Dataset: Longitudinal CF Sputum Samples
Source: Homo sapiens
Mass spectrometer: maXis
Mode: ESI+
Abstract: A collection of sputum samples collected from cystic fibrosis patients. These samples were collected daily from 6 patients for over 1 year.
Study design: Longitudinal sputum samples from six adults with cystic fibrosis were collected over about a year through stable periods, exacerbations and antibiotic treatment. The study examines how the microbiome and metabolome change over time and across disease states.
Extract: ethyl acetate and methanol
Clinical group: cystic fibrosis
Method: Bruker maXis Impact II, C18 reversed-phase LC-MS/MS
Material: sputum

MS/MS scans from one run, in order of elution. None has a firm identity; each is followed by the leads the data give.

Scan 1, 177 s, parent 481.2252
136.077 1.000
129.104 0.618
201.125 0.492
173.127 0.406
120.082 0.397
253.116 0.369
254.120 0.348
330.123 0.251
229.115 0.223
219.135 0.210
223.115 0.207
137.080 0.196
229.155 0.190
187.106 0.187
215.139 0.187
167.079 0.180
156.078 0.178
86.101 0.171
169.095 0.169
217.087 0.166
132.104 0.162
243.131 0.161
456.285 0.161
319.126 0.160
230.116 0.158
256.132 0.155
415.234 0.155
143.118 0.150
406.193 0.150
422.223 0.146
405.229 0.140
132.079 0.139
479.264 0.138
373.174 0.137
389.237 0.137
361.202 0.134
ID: Neutral losses: C2H5NO2 to 406.193. No confident formula. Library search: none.

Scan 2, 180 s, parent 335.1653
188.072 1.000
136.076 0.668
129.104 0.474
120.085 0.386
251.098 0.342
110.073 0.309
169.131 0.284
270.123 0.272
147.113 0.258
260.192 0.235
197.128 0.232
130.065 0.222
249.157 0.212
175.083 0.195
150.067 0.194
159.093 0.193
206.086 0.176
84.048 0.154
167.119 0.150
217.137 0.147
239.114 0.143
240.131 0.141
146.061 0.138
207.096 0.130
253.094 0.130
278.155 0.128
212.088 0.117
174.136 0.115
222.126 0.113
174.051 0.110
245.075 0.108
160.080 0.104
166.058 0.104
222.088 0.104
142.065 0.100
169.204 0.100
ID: Small ions: 142.065 C10H8N+, 136.076 C8H10NO+, 130.065 C9H8N+. Commonly read as 136.076 (tyrosine immonium), 130.065 (indole methylene), though other structures fit. No confident formula. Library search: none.

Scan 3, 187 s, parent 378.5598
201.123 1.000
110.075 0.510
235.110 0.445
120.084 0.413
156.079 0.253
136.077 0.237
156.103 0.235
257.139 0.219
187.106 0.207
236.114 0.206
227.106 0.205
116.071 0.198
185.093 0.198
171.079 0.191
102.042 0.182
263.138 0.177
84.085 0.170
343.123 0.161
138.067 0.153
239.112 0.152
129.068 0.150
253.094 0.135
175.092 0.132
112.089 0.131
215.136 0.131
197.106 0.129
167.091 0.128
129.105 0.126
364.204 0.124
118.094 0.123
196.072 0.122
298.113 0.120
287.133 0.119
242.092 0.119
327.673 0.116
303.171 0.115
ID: Small ions: 116.071 C5H10NO2+. No confident formula. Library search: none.

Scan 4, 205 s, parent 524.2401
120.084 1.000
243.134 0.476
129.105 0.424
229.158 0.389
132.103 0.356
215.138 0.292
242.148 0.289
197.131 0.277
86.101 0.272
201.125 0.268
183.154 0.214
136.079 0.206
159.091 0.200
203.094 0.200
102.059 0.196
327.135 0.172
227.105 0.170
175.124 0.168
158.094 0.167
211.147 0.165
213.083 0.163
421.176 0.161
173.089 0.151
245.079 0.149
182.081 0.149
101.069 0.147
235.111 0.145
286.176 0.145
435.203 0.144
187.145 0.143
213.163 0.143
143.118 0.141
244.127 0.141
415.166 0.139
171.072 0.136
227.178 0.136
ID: Small ions: 159.091 C10H11N2+, 143.118 C7H15N2O+. Commonly read as 159.091 (tryptophan immonium), though other structures fit. No confident formula. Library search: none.

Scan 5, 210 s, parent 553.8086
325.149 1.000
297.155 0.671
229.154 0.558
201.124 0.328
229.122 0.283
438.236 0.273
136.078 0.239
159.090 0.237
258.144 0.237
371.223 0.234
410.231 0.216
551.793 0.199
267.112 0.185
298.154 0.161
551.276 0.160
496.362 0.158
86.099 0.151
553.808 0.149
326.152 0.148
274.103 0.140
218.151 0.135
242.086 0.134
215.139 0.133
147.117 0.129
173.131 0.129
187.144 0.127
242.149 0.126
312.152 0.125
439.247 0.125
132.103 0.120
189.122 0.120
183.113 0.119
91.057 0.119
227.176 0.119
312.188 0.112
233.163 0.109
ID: Small ions: 159.090 C10H11N2+, 147.117 C11H15+. Commonly read as 159.090 (tryptophan immonium), though other structures fit. No confident formula. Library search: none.

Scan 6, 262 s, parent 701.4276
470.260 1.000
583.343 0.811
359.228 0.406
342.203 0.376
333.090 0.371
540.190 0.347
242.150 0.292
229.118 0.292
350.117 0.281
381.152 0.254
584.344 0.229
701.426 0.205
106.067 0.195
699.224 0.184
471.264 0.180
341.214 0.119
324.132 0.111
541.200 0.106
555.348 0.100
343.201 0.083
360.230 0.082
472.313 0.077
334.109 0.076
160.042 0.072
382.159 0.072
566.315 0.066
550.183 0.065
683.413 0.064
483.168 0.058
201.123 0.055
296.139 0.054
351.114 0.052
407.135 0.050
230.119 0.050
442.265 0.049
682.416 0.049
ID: Best ion formula, uncertain: C32H58N7O10+. What was isolated is the M+1 isotope of that ion. Confidence 0.59.

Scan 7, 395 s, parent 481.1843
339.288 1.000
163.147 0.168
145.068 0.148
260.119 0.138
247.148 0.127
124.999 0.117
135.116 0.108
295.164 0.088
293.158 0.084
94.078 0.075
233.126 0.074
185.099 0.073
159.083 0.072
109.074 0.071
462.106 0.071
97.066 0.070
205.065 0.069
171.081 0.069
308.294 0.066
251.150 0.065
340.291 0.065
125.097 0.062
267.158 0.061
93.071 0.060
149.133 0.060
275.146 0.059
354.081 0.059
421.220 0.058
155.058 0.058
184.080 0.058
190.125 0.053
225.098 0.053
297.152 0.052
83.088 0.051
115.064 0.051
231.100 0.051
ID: Small ions: 163.147 C12H19+, 149.133 C11H17+. No confident formula. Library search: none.

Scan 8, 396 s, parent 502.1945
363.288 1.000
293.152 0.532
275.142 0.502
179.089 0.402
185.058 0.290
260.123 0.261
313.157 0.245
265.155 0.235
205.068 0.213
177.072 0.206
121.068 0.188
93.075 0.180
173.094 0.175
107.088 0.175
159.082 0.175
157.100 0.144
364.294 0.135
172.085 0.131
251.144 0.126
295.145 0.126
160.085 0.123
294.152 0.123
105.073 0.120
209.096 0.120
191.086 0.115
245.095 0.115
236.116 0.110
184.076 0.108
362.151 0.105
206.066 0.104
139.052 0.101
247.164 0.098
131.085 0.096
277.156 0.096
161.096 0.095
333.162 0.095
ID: The ion is C25H32F3O5S+. Class: Steroids and steroid derivatives. What was isolated is the M+1 isotope of that ion. Confidence 0.90.

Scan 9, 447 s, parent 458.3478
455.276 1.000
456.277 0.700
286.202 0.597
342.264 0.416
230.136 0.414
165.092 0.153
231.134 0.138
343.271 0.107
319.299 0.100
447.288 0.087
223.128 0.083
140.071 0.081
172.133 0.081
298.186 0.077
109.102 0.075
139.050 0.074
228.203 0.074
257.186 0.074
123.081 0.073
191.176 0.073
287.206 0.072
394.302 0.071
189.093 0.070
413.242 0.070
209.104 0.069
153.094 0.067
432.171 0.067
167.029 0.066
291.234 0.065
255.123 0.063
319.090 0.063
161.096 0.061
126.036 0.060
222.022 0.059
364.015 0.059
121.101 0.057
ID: Small ions: 172.133 C9H18NO2+, 121.101 C9H13+, 109.102 C8H13+. No confident formula. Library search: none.

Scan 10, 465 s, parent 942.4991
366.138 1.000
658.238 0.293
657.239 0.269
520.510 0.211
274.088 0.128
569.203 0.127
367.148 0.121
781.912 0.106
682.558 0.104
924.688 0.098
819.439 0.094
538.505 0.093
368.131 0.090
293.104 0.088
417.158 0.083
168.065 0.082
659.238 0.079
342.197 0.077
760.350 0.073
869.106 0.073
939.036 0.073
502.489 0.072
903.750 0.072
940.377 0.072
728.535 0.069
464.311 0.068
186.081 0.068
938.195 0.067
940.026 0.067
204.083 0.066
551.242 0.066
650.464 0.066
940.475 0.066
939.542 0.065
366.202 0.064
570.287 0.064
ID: Best ion formula, uncertain: C47H76NO18+. Confidence 0.55.
Annotated peaks: 819.439: C40H67O17+ | 657.239: C30H41O16+ | 650.464: C37H64NO8+ | 569.203: C23H37O16+ | 520.510: C34H66NO2+ | 417.158: C15H29O13+ | 368.131: C17H22NO8+ | 367.148: C29H19+ | 366.138: C14H24NO10+ | 168.065: C8H10NO3+

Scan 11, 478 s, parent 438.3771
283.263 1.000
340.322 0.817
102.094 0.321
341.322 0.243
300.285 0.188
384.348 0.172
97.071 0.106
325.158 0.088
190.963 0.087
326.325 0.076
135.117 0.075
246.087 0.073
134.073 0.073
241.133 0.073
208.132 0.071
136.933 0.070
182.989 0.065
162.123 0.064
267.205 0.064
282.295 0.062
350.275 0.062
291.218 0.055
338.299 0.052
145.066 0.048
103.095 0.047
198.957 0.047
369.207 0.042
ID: Small ions: 162.123 C6H16N3O2+, 135.117 C10H15+. No confident formula. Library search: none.

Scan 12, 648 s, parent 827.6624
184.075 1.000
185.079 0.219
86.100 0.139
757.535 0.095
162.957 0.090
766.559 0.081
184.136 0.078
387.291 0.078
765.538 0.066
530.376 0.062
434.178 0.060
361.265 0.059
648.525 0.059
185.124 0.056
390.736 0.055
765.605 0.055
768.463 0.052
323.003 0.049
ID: Best ion formula, uncertain: C47H92N2O7P+.
Annotated peaks: 184.075: C12H10NO+
